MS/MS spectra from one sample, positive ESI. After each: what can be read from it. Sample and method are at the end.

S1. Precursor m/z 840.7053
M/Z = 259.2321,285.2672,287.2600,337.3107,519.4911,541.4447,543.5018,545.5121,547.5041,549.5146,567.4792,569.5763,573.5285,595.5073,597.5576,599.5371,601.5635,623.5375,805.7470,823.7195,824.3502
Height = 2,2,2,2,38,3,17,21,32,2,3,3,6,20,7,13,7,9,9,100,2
Ion formula probably C53H94NO6+. Elutes at 1549 s.

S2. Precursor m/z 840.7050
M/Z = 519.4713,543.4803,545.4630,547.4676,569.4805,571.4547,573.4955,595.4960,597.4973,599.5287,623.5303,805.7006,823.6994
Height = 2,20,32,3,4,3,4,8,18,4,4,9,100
Ion formula probably C53H94NO6+. This scan alone may not settle the call. Elutes at 1538 s.

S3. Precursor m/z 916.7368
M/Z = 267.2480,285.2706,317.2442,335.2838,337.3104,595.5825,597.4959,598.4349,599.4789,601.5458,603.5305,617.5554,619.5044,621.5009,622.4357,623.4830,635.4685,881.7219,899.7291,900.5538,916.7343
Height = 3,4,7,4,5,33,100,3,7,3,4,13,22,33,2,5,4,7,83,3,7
Ion formula probably C59H98NO6+. Elutes at 1540 s.
Peak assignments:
m/z 337.3104 C22H41O2+
m/z 595.5825 C42H75O+
m/z 599.4789 C42H63O2+
m/z 635.4685 C41H63O5+
m/z 916.7343 C59H98NO6+ (precursor)

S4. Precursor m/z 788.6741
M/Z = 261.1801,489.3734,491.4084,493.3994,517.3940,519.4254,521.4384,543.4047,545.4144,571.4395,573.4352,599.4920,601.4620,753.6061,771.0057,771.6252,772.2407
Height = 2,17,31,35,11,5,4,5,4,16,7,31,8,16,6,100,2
Composition C49H90NO6+; not identified further. Much of the strong signal is not assigned to this ion. Elutes at 1527 s.

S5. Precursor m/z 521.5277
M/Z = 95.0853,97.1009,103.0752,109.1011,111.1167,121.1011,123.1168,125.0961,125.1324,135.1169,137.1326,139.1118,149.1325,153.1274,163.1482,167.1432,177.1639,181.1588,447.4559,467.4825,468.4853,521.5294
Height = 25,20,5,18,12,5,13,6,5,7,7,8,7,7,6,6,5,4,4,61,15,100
Tentative formulas, best first: C35H69O2+ (94% of fragment height). Assuming C35H69O2+: peaks explained: 467.4825 C31H63O2+, 447.4559 C31H59O+, 181.1588 C12H21O+, 177.1639 C13H21+, 167.1432 C11H19O+, 163.1482 C12H19+, 153.1274 C10H17O+, 149.1325 C11H17+, 139.1118 C9H15O+, 137.1326 C10H17+, 135.1169 C10H15+, 125.1324 C9H17+, 125.0961 C8H13O+, 123.1168 C9H15+, 121.1011 C9H13+, 111.1167 C8H15+, 109.1011 C8H13+, 103.0752 C5H11O2+, 97.1009 C7H13+, 95.0853 C7H11+. Elutes at 1526 s.

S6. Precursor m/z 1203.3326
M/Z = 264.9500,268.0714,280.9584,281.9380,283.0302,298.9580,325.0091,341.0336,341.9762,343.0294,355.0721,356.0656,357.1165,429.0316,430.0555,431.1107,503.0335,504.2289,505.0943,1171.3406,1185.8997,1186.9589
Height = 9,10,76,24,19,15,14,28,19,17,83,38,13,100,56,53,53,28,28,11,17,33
Reads as siloxane background ion. This scan alone may not settle the call. Elutes at 1546 s.

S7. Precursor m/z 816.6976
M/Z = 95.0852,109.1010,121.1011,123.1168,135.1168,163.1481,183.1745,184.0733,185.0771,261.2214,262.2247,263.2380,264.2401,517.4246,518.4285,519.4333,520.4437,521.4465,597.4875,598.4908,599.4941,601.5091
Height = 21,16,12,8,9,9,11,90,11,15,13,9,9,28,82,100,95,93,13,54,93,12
By mass alone: 163.1481 C12H19+, 135.1168 C10H15+, 123.1168 C9H15+, 121.1011 C9H13+, 109.1010 C8H13+, 95.0852 C7H11+. Elutes at 1533 s.

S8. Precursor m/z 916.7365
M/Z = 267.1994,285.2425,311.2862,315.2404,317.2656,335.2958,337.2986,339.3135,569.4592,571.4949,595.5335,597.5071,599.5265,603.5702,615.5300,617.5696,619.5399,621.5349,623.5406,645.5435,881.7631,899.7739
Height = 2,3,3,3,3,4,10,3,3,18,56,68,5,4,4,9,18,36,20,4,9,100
Ion formula probably C59H98NO6+. Class: Glycerolipids. Elutes at 1549 s.
Peak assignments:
m/z 571.4949 C34H67O6+
m/z 595.5335 C40H69NO2+•
m/z 597.5071 C36H69O6+
m/z 603.5702 C40H75O3+
m/z 617.5696 C37H77O6+
m/z 621.5349 C38H71NO5+•
m/z 623.5406 C42H71O3+
m/z 645.5435 C41H73O5+

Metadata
Organism: Homo sapiens
Run details: material: plasma; method: LC-MS positive mode, Orbitrap Velos, CSH column; extract: modified Folch chloroform/methanol
Project: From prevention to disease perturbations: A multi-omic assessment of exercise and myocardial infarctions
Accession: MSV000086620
